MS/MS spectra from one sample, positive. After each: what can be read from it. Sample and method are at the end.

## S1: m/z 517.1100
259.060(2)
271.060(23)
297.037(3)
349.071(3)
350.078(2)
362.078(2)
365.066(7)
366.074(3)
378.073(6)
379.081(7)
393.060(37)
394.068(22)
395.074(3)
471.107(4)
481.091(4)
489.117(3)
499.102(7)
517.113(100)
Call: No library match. Tentative formulas, best first: C26H22NaO10+ (98% of fragment height); C15H27N4O12P2+ (98% of fragment height). If right, neutral C26H22O10, [M+Na]+. If C26H22NaO10+: assigned ions: 499.102 C26H20NaO9+, 489.117 C25H22NaO9+, 471.107 C25H20NaO8+, 297.037 C14H10NaO6+, 271.060 C15H11O5+, 259.060 C14H11O5+. Losses from the precursor: H2O to 499.102, 2 H2O to 481.091, CH2O2 to 471.107. RT = 36.2 min

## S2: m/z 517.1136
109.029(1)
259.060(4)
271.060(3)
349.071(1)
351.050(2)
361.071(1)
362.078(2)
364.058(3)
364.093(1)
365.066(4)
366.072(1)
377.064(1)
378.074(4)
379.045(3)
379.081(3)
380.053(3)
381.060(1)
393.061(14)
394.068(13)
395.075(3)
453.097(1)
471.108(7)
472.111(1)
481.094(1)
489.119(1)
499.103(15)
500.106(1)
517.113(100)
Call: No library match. Tentative formulas, best first: C20H25N2O12S+ (97% of fragment height). Losses from the precursor: CH2O2 to 471.108. RT = 36.8 min

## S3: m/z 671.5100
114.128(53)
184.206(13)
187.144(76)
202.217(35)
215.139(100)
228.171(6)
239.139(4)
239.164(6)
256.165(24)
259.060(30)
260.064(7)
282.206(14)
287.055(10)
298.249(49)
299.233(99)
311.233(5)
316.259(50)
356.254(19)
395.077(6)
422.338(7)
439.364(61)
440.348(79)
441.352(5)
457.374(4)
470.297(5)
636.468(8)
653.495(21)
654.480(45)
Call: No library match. Tentative formulas, best first: C39H67N4O5+ (88% of fragment height). If right, neutral C39H66N4O5, [M+H]+. If C39H67N4O5+: assigned ions: 440.348 C24H46N3O4+, 439.364 C24H47N4O3+, 422.338 C24H44N3O3+, 356.254 C18H34N3O4+, 316.259 C16H34N3O3+, 311.233 C17H31N2O3+, 299.233 C16H31N2O3+, 298.249 C16H32N3O2+, 259.060 C14H11O5+, 256.165 C12H22N3O3+, 228.171 C11H22N3O2+, 215.139 C10H19N2O3+, 202.217 C12H28NO+, 187.144 C9H19N2O2+, 184.206 C12H26N+, 114.128 C7H16N+. RT = 36.2 min

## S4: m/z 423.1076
153.055(8) C8H9O3+
227.070(5) C14H11O3+
227.164(3)
228.167(3)
240.078(3)
241.086(4) C15H13O3+
242.094(3)
243.065(7) C14H11O4+
255.065(22) C15H11O4+
256.073(11) C15H12O4+•
257.081(7) C15H13O4+
257.174(4)
263.147(4)
269.081(7) C16H13O4+
270.089(27) C16H14O4+•
271.060(19) C15H11O5+
271.096(22) C16H15O4+
272.068(4)
272.104(4)
285.076(11) C16H13O5+
299.055(4) C16H11O6+
335.091(7) C20H15O5+
345.076(3) C21H13O5+
349.107(3) C21H17O5+
363.086(19) C21H15O6+
367.118(4) C21H19O6+
377.102(7) C22H17O6+
378.109(3)
382.000(4)
391.081(17) C22H15O7+
393.096(3) C22H17O7+
395.113(13) C22H19O7+
405.060(51)
405.096(11)
406.064(4)
423.107(100) C23H19O8+ precursor
Call: The ion is C23H19O8+. RT = 36.9 min

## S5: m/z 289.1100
165.055(4) C9H9O3+
227.164(5)
229.086(29) C14H13O3+
255.065(5) C15H11O4+
257.081(100) C15H13O4+
258.084(5)
271.096(16) C16H15O4+
289.107(13) C16H17O5+ precursor
Call: Best ion formula, uncertain: C16H17O5+. RT = 36.3 min

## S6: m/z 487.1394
151.039(23) C8H7O3+
179.071(7) C10H11O3+
227.070(100) C14H11O3+
228.078(13) C14H12O3+•
231.065(7) C13H11O4+
241.086(54) C15H13O3+
249.039(7) C12H9O6+
255.065(20) C15H11O4+
255.102(5) C16H15O3+
279.102(9) C18H15O3+
309.112(29) C19H17O4+
319.096(10) C20H15O4+
320.104(6)
321.112(14) C20H17O4+
337.107(6) C20H17O5+
348.099(12) C21H16O5+•
349.107(44) C21H17O5+
459.143(7) C27H23O7+
487.139(6) C28H23O8+ precursor
Call: Best ion formula, uncertain: C28H23O8+. RT = 36.6 min

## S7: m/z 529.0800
211.169(2)
227.164(1)
228.168(1)
229.180(1)
485.087(13) C27H17O9+
501.081(27) C27H17O10+
502.085(2)
511.066(4) C28H15O10+
529.076(100) C28H17O11+ precursor
Call: Best ion formula, uncertain: C28H17O11+. RT = 36.4 min

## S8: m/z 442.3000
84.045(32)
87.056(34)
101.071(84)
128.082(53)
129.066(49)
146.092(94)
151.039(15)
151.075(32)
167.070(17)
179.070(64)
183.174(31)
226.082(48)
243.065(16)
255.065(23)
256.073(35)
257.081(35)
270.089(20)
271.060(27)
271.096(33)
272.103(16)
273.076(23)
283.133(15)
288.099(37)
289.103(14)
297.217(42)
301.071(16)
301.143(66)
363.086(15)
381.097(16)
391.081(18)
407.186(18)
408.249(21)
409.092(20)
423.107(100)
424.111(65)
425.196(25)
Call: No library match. No confident formula. By mass alone: 146.092 C5H12N3O2+, 129.066 C5H9N2O2+, 128.082 C5H10N3O+, 101.071 C4H9N2O+, 87.056 C3H7N2O+, 84.045 C4H6NO+. RT = 36.6 min

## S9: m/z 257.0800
69.034(2) C4H5O+
81.071(3)
149.132(4)
163.075(7)
167.143(2)
189.055(3) C11H9O3+
211.075(2) C14H11O2+
221.154(2)
229.050(2) C13H9O4+
229.086(48) C14H13O3+
230.089(3)
239.070(2) C15H11O3+
255.065(5)
257.081(100) C15H13O4+ precursor
Call: Best ion formula, uncertain: C15H13O4+. RT = 36.5 min

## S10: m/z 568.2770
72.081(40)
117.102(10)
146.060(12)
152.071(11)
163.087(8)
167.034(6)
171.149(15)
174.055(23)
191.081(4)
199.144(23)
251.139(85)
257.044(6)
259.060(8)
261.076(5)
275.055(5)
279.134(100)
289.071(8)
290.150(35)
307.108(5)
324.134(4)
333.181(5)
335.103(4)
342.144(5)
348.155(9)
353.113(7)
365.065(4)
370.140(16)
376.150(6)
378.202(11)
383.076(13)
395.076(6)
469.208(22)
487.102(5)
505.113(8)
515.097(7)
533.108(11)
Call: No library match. No confident formula. By mass alone: 117.102 C5H13N2O+, 72.081 C4H10N+. RT = 36.2 min

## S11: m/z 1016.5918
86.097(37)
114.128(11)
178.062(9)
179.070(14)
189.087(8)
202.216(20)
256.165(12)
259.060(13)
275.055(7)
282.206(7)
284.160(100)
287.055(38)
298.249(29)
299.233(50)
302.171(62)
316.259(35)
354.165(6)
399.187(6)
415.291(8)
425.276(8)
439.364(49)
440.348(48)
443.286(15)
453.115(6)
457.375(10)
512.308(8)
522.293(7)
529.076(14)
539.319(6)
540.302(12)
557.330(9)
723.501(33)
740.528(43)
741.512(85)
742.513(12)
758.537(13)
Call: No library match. No confident formula. By mass alone: 114.128 C7H16N+, 86.097 C5H12N+. RT = 36.6 min

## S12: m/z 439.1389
109.029(32) C6H5O2+
151.039(93) C8H7O3+
165.055(12) C9H9O3+
178.062(6)
179.070(32) C10H11O3+
193.050(7) C10H9O4+
207.065(28) C11H11O4+
227.164(100)
228.168(14)
231.065(23) C13H11O4+
243.102(6) C15H15O3+
245.044(13) C13H9O5+
255.101(7) C16H15O3+
257.081(7) C15H13O4+
259.096(6) C15H15O4+
271.096(15) C16H15O4+
275.055(9) C14H11O6+
283.096(5)
299.091(8) C17H15O5+
300.099(10)
311.091(9) C18H15O5+
339.086(16) C19H15O6+
357.096(19) C19H17O7+
359.127(14) C23H19O4+
365.138(23) C22H21O5+
375.123(12) C23H19O5+
377.138(14) C23H21O5+
383.149(12) C22H23O6+
393.133(48) C23H21O6+
403.117(34) C24H19O6+
407.076(11)
411.144(19) C23H23O7+
421.093(6)
421.128(97) C24H21O7+
422.131(7)
439.139(45) C24H23O8+ precursor
Call: The ion is C24H23O8+. RT = 36.4 min

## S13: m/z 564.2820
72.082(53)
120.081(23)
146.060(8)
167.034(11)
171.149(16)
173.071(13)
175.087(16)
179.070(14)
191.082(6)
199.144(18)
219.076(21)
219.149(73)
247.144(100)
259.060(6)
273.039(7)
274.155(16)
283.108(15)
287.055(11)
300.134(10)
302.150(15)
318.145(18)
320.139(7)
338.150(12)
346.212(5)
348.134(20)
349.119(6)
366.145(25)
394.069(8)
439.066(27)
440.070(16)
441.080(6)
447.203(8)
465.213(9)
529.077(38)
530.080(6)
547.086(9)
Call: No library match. No confident formula. By mass alone: 120.081 C8H10N+, 72.082 C4H10N+. RT = 36.6 min

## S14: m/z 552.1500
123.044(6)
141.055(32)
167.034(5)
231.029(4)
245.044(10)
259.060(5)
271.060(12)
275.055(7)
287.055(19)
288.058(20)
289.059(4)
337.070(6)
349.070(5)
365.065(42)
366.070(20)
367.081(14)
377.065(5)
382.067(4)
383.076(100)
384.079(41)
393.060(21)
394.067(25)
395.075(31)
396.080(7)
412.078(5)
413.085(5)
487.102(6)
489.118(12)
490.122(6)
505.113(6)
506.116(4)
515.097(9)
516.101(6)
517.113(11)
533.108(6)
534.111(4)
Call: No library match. Tentative formulas, best first: C20H30N3O13S+ (94% of fragment height). Losses from the precursor: H2O + NH3 to 517.113. By mass alone: 123.044 C7H7O2+. RT = 36.4 min

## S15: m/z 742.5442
86.097(47) C5H12N+
114.128(13) C7H16N+
173.092(7) C7H13N2O3+
184.206(5) C12H26N+
202.217(16) C12H28NO+
215.139(4) C10H19N2O3+
256.165(9)
268.165(100)
282.207(6) C16H28NO3+
286.176(28)
298.249(19)
299.233(38)
316.259(24)
337.186(4) C15H29O8+
355.197(5)
356.254(5)
382.209(4) C17H28N5O5+
393.213(6)
399.297(12)
427.292(10) C21H39N4O5+
439.364(28)
440.347(27) C19H46N5O6+
496.313(5) C24H42N5O6+
707.506(11) C37H67N6O7+
724.533(9) C37H70N7O7+
725.517(16) C37H69N6O8+
Call: Tentatively Aspercryptin A2, CCCCCCCCCCC(CO)NC(=O)C(CC(N)=O)NC(=O)C(CCCCCC)NC(=O)C(NC(=O)C(NC(=O)C(C)N)C(C)O)C(C)CC or a related isomer (C37H71N7O8, [M+H]+). RT = 36.4 min.
Structure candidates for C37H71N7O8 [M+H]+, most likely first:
- Aspercryptin A2, CCCCCCCCCCC(CO)NC(=O)C(CC(N)=O)NC(=O)C(CCCCCC)NC(=O)C(NC(=O)C(NC(=O)C(C)N)C(C)O)C(C)CC (41%)
- other (59%)

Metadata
Organism or sample type: Aspergillus nidulans
Mass spectrometer: Q Exactive
Preparation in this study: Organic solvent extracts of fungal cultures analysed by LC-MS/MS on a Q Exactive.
Genotype: rpdA knockdown
Strain: FGSC A4
Extract: organic solvent extract
Dataset: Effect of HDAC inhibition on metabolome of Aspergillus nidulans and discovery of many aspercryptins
